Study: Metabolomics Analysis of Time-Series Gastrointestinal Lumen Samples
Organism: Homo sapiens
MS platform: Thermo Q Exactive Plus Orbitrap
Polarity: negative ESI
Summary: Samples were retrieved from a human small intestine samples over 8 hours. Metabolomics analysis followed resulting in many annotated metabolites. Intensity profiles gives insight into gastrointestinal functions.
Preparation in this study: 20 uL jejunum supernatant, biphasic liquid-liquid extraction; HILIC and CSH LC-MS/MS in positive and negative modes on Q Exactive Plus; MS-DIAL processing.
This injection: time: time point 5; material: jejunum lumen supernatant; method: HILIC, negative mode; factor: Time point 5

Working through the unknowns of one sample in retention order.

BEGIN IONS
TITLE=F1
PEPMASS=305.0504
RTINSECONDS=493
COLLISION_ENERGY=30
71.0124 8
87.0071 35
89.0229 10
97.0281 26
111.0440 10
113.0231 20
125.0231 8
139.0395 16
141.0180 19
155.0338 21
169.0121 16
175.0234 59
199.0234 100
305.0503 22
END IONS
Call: Tentative composition C9H12F3O8-. Another ion of the same compound would help confirm this.
Peak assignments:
  89.0229 C3H5O3-

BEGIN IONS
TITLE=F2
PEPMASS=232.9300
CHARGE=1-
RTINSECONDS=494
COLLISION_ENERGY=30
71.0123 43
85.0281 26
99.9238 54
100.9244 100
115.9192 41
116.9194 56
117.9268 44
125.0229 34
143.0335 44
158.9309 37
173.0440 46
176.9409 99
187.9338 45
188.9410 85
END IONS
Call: Likely inorganic or metal-containing ion.

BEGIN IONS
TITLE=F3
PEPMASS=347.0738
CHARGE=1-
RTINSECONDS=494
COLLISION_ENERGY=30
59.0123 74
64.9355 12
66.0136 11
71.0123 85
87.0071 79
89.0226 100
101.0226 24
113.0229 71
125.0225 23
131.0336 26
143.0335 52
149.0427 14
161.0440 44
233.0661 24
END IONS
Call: Tentative composition C11H20ClO10-.
Peak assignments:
  59.0123 C2H3O2-
  71.0123 C3H3O2-
  87.0071 C3H3O3-
  89.0226 C3H5O3-
  101.0226 C4H5O3-
  113.0229 C5H5O3-
  125.0225 C6H5O3-
  131.0336 C5H7O4-
  143.0335 C6H7O4-
  149.0427 C5H9O5-
  161.0440 C6H9O5-
  233.0661 C9H13O7-
Ranked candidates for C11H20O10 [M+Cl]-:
  Arabino-galactose, OCC1OC(O)C(O)C(OC2OCC(O)C(O)C2O)C1O 4%
  Vicianose, OC1COC(OCC2OC(O)C(O)C(O)C2O)C(O)C1O 4%
  beta-Gal-(1->3)-Ara, OCC1OC(OC2C(O)COC(O)C2O)C(O)C(O)C1O 3%
  other 89%

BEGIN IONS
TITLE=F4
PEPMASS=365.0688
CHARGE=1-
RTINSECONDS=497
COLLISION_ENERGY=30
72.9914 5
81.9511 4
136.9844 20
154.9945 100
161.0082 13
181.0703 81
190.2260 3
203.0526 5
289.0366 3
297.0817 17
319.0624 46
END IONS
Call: Tentative composition C11H18NaO12-. Another ion of the same compound would help confirm this.
Peak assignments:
  136.9844 C4H2NaO4-
  154.9945 C4H4NaO5-
  161.0082 C5H5O6-
  181.0703 C6H13O6-
  297.0817 C10H17O10- loss of CHNaO2
  319.0624 C10H16NaO10- loss of CH2O2

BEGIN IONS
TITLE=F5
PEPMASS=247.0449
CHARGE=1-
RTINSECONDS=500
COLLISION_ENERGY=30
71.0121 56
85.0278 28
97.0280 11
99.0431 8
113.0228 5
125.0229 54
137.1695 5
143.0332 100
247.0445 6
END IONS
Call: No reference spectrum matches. Candidate ion formulas, none certain: C9H11O8-, score 0.84; C10H7N4O4-, score 0.08. Top candidate: [M-H]- of C9H12O8. If C9H11O8-: fragments: 143.0332 C6H7O4-, 125.0229 C6H5O3-, 113.0228 C5H5O3-, 99.0431 C5H7O2-, 97.0280 C5H5O2-, 85.0278 C4H5O2-, 71.0121 C3H3O2-. Precursor loses C6H8O6 to 71.0121.

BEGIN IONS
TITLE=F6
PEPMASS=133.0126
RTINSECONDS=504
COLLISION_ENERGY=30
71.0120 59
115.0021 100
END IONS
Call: Ion formula C4H5O5-; adduct and structure open.
Peak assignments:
  71.0120 C3H3O2- loss of CH2O3
  115.0021 C4H3O4- loss of H2O

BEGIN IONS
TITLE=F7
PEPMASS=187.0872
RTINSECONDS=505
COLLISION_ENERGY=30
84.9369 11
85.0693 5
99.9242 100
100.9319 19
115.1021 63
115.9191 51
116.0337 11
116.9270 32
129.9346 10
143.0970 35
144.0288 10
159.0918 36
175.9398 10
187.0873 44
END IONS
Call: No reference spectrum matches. No formula scored well. Precursor loses CO to 159.0918, CO2 to 143.0970.

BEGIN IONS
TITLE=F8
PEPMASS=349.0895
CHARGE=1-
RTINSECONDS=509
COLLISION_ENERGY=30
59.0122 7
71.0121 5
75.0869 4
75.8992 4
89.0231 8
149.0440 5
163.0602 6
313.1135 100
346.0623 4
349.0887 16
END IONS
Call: C11H22ClO10-; most likely C11H22O10 as [M+Cl]-. No structure assigned.
Peak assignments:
  59.0122 C2H3O2-
  71.0121 C3H3O2-
  89.0231 C3H5O3-
  149.0440 C5H9O5-
  163.0602 C6H11O5-
  313.1135 C11H21O10- loss of HCl
  349.0887 C11H22ClO10- (precursor)
Ranked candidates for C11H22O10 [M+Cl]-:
  OCC(O)C(O)C(O)COC1OC(CO)C(O)C(O)C1O 8%
  OCC(O)C(O)C(CO)OC1OC(C(O)CO)C(O)C1O 3%
  other 89%

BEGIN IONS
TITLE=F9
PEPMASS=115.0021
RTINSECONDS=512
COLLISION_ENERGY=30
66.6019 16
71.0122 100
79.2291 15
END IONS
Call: C4H3O4-; most likely C4H4O4 as [M-H]-. No structure assigned. A better scan would help confirm this.
Peak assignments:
  71.0122 C3H3O2- loss of CO2
Ranked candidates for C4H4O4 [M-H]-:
  Fumaric acid, O=C(O)C=CC(=O)O 33%
  3-hydroxy-4-oxobut-2-enoic acid, O=CC(O)=CC(=O)O 3%
  2-methyl-3-oxooxirane-2-carboxylic acid, CC1(C(=O)O)OC1=O 3%
  other 61%

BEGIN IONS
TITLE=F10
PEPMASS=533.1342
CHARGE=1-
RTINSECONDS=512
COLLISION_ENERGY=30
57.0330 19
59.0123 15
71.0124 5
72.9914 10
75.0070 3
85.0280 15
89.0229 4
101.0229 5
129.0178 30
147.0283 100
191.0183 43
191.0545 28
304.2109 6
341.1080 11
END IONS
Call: C18H29O18-; most likely C18H30O18 as [M-H]-. No structure assigned.
Peak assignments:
  57.0330 C3H5O-
  59.0123 C2H3O2-
  71.0124 C3H3O2-
  72.9914 C2HO3-
  85.0280 C4H5O2-
  101.0229 C4H5O3-
  129.0178 C5H5O4-
  147.0283 C5H7O5-
  191.0183 C6H7O7-
  191.0545 C7H11O6-
  341.1080 C12H21O11-

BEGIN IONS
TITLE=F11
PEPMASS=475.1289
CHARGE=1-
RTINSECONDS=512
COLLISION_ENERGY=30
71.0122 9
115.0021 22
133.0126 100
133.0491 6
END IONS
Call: Tentative composition C16H27O16-.
Peak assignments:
  71.0122 C3H3O2-
  115.0021 C4H3O4-
  133.0126 C4H5O5-
  133.0491 C5H9O4-

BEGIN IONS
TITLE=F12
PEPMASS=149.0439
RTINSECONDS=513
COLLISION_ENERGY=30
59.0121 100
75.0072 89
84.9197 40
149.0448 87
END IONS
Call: Tentative composition C5H9O5-.
Peak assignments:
  59.0121 C2H3O2- loss of C3H6O3
  75.0072 C2H3O3- loss of C3H6O2
  149.0448 C5H9O5- (precursor)

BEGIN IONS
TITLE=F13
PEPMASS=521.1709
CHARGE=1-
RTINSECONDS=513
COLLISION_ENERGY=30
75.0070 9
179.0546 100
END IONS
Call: Tentative composition C18H33O17-.
Peak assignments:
  75.0070 C2H3O3-
  179.0546 C6H11O6-

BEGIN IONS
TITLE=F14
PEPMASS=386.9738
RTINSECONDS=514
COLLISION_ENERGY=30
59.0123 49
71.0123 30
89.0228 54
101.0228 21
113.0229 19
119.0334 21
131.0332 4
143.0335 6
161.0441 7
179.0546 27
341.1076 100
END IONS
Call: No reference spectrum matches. No formula scored well. Low-mass fragments fit 89.0228 C3H5O3-, 71.0123 C3H3O2-, 59.0123 C2H3O2-. Possible markers: 89.0228 (lactate). The spectrum may be mixed.

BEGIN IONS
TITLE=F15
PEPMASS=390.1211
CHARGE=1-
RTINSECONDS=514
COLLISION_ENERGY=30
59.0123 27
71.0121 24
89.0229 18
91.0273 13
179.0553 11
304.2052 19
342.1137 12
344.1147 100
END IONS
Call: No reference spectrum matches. Candidate ion formulas, none certain: C16H24NO8S-, score 0.54. If C16H24NO8S-: fragment formulas: 344.1147 C15H22NO6S-, 342.1137 C15H20NO8-, 179.0553 C6H11O6-, 89.0229 C3H5O3-, 71.0121 C3H3O2-, 59.0123 C2H3O2-. Precursor loses CH2O2 to 344.1147, CH4S to 342.1137.

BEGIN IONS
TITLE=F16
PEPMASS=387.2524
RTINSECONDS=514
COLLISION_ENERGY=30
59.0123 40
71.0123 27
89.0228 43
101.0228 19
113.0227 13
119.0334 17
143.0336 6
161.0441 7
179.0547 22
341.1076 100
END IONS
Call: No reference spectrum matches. No formula scored well. Low-mass fragments fit 89.0228 C3H5O3-, 71.0123 C3H3O2-, 59.0123 C2H3O2-. Possible markers: 89.0228 (lactate). The spectrum may be mixed.

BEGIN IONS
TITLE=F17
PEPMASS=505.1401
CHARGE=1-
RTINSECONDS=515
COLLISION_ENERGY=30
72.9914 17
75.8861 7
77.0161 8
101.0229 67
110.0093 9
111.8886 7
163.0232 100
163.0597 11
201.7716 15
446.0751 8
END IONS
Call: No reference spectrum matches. Candidate ion formulas, none certain: C16H30N2O14P-, score 0.18. Low-mass fragments fit 72.9914 C2HO3-.

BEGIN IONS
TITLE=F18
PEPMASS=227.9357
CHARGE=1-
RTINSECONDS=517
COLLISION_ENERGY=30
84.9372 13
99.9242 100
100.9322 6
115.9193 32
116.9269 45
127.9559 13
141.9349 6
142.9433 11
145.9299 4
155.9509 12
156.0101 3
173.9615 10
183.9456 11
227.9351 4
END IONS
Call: Likely inorganic or metal-containing ion.

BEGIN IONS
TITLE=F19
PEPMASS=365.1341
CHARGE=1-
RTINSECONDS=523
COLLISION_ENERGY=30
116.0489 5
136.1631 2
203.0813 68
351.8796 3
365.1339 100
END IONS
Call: C17H21N2O7-; most likely C17H22N2O7 as [M-H]-. No structure assigned. A better scan would help confirm this.
Peak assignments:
  116.0489 C8H6N-
  203.0813 C11H11N2O2-
  365.1339 C17H21N2O7- (precursor)
Ranked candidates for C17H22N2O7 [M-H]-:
  1-beta-D-Glucopyranosyl-L-tryptophan, NC(Cc1cn(C2OC(CO)C(O)C(O)C2O)c2ccccc12)C(=O)O 6%
  N-(1-Deoxy-1-fructosyl)tryptophan, O=C(O)C(Cc1c[nH]c2ccccc12)NCC1(O)OC(CO)C(O)C1O 5%
  NC(Cc1c[nH]c2ccccc12)C(=O)OCC1OC(O)C(O)C(O)C1O 4%
  NC(Cc1c[nH]c2ccccc12)C(=O)OCC1OC(O)(CO)C(O)C1O 3%
  NC(Cc1c[nH]c2ccccc12)C(=O)OC1C(O)OC(CO)C(O)C1O 3%
  other 79%

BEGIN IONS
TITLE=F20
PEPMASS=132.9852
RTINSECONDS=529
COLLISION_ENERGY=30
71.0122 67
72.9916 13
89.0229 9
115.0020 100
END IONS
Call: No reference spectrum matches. No formula scored well. The spectrum may be mixed.

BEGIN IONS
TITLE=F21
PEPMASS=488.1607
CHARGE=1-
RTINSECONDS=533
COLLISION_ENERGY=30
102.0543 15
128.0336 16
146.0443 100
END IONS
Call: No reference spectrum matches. No formula scored well. Low-mass fragments fit 102.0543 C4H8NO2-.

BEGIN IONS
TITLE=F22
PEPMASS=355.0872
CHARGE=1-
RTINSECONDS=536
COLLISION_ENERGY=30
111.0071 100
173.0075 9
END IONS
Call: C12H19O12-; most likely C12H20O12 as [M-H]-. No structure assigned.
Peak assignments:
  111.0071 C5H3O3-
  173.0075 C6H5O6-
Ranked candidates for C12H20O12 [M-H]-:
  O=C(O)CC(O)(CC(=O)OCC(O)C(O)C(O)C(O)CO)C(=O)O 26%
  O=C(O)CC(O)(CC(=O)OC(C(O)CO)C(O)C(O)CO)C(=O)O 7%
  other 67%

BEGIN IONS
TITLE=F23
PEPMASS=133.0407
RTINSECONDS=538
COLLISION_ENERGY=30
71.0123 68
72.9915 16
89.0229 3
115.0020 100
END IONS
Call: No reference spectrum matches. No formula scored well. The spectrum may be mixed.

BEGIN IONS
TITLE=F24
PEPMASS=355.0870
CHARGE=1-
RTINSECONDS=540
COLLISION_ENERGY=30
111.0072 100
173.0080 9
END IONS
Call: Tentative composition C12H19O12-.
Peak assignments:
  111.0072 C5H3O3-
  173.0080 C6H5O6-
Ranked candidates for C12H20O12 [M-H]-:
  O=C(O)CC(O)(CC(=O)OC(C(O)CO)C(O)C(O)CO)C(=O)O 9%
  O=C(O)CC(O)(CC(=O)OCC(O)C(O)C(O)C(O)CO)C(=O)O 4%
  other 87%

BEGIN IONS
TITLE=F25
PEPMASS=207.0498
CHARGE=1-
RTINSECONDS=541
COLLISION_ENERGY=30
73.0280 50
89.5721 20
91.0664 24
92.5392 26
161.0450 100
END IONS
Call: Tentative composition C7H11O7-.
Peak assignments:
  73.0280 C3H5O2-
  161.0450 C6H9O5- loss of CH2O2

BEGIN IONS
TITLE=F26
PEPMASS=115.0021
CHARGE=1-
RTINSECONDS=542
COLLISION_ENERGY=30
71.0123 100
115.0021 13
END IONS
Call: C4H3O4-; most likely C4H4O4 as [M-H]-. No structure assigned. A better scan would help confirm this.
Peak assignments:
  71.0123 C3H3O2- loss of CO2
  115.0021 C4H3O4- (precursor)
Ranked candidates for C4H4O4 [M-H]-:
  Fumaric acid, O=C(O)C=CC(=O)O 33%
  3-hydroxy-4-oxobut-2-enoic acid, O=CC(O)=CC(=O)O 3%
  2-methyl-3-oxooxirane-2-carboxylic acid, CC1(C(=O)O)OC1=O 3%
  other 61%

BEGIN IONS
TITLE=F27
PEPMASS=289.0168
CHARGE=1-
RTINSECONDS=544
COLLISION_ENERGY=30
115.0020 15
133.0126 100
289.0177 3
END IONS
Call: Tentative composition C10H9O10-.
Peak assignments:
  115.0020 C4H3O4-
  133.0126 C4H5O5-
  289.0177 C10H9O10- (precursor)
Ranked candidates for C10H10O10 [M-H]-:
  O=CCC1(O)CC(=O)OC(C(=O)O)CC(=O)OOC1=O 10%
  1,4,7,10,13-pentaoxacyclopentadecane-2,5,8,11,14-pentone, O=C1COC(=O)COC(=O)COC(=O)COC(=O)CO1 4%
  other 86%

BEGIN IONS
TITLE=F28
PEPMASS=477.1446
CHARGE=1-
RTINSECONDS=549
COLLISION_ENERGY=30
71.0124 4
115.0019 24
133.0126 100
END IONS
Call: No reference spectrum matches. Candidate ion formulas, none certain: C17H25N4O12-, score 0.35. Low-mass fragments fit 115.0019 C4H3O4-.

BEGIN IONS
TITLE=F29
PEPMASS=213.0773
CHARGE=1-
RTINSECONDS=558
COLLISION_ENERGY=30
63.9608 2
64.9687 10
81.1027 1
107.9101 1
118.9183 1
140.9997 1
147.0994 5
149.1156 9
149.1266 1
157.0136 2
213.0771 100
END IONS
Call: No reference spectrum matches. No formula scored well. Precursor loses C4H8 to 157.0136. Low-mass fragments fit 149.1156 C7H17O3-.
